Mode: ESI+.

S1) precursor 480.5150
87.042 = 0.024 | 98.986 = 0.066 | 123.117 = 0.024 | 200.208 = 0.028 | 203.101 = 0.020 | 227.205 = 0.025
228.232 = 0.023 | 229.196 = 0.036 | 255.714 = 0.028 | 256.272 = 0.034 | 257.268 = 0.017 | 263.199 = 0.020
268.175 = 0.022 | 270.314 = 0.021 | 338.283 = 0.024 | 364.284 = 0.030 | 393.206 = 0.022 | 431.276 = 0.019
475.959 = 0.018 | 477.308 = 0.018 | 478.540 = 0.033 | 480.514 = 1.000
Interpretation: Tentative composition C32H66NO+. A better scan would help confirm this. Elutes at 9.4 min.

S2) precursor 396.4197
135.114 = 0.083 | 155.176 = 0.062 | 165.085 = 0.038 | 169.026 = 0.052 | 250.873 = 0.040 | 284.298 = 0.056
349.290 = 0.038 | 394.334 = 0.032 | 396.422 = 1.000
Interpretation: Tentative composition C26H54NO+. A better scan would help confirm this. Elutes at 9.4 min.

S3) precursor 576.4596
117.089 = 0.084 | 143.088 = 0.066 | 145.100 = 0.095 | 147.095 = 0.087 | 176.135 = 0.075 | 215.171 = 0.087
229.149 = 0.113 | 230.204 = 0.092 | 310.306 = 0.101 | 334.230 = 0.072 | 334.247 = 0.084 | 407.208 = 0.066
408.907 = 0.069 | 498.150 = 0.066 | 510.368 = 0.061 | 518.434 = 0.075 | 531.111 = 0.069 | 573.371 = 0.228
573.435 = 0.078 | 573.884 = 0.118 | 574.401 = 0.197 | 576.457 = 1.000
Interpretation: Tentative composition C33H63NNaO5+. This ion alone may not settle the call. Elutes at 9.6 min.

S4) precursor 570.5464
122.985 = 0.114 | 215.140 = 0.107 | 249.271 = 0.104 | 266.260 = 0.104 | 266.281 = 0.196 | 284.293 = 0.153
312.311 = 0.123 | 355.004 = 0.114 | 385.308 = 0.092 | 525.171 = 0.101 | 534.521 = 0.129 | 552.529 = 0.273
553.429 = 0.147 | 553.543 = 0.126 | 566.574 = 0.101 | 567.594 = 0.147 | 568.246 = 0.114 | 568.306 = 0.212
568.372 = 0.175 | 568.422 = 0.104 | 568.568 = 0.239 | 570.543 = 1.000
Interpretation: Tentative composition C35H72NO4+. Elutes at 9.6 min.

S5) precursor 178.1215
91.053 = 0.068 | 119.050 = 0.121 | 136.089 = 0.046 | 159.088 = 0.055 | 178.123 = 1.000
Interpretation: Tentative composition C11H16NO+. A better scan would help confirm this. Elutes at 9.6 min.

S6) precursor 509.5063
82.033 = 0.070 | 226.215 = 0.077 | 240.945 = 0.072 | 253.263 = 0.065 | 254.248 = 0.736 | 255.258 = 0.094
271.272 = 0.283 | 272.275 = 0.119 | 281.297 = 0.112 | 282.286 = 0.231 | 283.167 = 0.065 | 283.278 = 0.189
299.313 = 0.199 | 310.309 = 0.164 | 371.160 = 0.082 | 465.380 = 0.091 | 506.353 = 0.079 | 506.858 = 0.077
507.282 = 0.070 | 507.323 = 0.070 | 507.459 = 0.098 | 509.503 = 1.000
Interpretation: Tentative composition C32H65N2O2+. A better scan would help confirm this. Elutes at 9.7 min.

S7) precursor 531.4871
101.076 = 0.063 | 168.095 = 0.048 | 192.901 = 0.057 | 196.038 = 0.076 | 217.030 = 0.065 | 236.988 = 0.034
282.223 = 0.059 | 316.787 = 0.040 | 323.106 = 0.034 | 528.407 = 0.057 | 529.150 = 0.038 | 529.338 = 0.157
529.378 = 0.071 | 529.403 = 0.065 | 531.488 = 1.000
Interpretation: Tentative composition C32H64N2NaO2+. This ion alone may not settle the call. Elutes at 9.7 min.

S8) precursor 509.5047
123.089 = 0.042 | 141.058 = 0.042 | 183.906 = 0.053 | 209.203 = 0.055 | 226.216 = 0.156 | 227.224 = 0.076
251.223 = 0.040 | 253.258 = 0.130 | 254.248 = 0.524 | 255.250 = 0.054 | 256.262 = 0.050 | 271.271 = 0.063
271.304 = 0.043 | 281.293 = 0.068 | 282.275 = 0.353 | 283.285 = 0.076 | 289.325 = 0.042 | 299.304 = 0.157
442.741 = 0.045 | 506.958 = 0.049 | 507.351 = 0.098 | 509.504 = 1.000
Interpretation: Tentative composition C32H65N2O2+. A better scan would help confirm this. Elutes at 9.7 min.
Annotated peaks: m/z 509.504 precursor | m/z 299.304 C18H39N2O+ | m/z 256.262 C16H34NO+ | m/z 254.248 C16H32NO+ | m/z 226.216 C14H28NO+
Chance of each structure for C32H64N2O2 [M+H]+: 0.11 N-[2-(tetradecanoylamino)ethyl]hexadecanamide, CCCCCCCCCCCCCCCC(=O)NCCNC(=O)CCCCCCCCCCCCC | 0.03 N-[4-(tetradecanoylamino)butyl]tetradecanamide, CCCCCCCCCCCCCC(=O)NCCCCNC(=O)CCCCCCCCCCCCC | 0.86 none of these

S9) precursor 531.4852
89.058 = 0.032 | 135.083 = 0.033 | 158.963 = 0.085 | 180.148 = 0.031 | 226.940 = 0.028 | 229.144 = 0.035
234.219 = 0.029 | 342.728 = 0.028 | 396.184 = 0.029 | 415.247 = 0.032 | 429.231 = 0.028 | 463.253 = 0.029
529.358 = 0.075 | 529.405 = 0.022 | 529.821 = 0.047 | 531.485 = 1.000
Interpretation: Tentative composition C32H64N2NaO2+. This ion alone may not settle the call. Elutes at 9.7 min.

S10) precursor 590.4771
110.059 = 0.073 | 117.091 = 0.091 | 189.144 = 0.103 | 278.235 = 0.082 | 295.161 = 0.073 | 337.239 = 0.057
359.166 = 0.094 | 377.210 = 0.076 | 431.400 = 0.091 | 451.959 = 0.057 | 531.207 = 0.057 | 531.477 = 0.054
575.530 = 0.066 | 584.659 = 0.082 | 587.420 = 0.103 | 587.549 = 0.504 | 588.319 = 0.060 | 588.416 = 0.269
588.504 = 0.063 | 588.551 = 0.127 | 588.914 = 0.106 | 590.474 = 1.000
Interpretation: Tentative composition C34H65NNaO5+. This ion alone may not settle the call. Elutes at 9.7 min.

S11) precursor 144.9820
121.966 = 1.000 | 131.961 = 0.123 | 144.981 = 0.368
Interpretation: Likely inorganic or metal-containing ion. Elutes at 9.8 min.

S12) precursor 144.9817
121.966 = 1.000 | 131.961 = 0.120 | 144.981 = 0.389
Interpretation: Likely inorganic or metal-containing ion. Elutes at 9.8 min.

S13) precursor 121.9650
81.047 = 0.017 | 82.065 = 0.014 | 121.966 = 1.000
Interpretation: Likely inorganic or metal-containing ion. A better scan would help confirm this. Elutes at 9.8 min.

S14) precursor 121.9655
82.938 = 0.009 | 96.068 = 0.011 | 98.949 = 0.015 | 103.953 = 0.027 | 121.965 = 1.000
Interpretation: Likely inorganic or metal-containing ion. Elutes at 9.9 min.

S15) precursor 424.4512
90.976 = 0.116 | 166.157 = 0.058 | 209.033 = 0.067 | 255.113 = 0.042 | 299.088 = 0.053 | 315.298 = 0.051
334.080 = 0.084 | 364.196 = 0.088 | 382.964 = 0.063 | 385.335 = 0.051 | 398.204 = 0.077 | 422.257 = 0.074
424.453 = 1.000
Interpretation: Tentative composition C28H58NO+. A better scan would help confirm this. Elutes at 9.9 min.

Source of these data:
Organism: Homo sapiens
Acquired on: maXis impact HD
Study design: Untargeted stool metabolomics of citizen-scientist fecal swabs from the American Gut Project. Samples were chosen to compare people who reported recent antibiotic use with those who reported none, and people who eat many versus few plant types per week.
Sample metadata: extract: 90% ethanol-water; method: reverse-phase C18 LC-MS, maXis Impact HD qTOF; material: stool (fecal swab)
Dataset: American Gut Phase 1 - Metabolomics
